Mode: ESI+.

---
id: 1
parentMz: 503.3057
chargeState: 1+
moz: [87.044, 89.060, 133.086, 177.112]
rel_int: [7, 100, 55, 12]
Likely undecaethylene glycol, OCCOCCOCCOCCOCCOCCOCCOCCOCCOCCOCCO (C22H46O12, [M+H]+). (p = 0.86). It comes off at 141 s.
Chance of each structure for C22H46O12 [M+H]+: undecaethylene glycol, OCCOCCOCCOCCOCCOCCOCCOCCOCCOCCOCCO (0.86) | none of these (0.14)

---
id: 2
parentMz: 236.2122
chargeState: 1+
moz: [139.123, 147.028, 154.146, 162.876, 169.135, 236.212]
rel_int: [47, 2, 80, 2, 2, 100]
Best ion formula, uncertain: C14H26N3+. (p = 0.52). It comes off at 157 s.

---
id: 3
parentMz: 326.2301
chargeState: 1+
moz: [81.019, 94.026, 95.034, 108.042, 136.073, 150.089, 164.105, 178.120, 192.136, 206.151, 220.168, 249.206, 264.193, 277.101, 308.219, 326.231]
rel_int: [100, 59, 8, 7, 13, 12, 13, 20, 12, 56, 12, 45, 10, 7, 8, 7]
Best ion formula, uncertain: C16H33NNaO4+. (p = 0.53). It comes off at 283 s.

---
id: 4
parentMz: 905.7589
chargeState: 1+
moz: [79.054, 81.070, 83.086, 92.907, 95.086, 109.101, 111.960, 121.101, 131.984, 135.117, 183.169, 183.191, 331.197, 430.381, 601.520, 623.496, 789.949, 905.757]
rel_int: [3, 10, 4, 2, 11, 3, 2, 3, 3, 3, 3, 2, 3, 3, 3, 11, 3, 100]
Best ion formula, uncertain: C59H101O6+. It comes off at 363 s.

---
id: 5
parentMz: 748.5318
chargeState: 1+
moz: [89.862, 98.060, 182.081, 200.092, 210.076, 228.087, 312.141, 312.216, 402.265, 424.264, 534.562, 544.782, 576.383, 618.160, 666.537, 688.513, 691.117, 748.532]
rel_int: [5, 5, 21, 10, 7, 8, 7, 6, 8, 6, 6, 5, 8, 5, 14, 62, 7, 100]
Losses from the precursor: C2H4O2 to 688.513. Best ion formula, uncertain: C41H75NNaO9+. (p = 0.68). It comes off at 406 s.

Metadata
Acquired on: Q-Exactive
Run type: blank
Study: Corn Time Laps II
Keywords: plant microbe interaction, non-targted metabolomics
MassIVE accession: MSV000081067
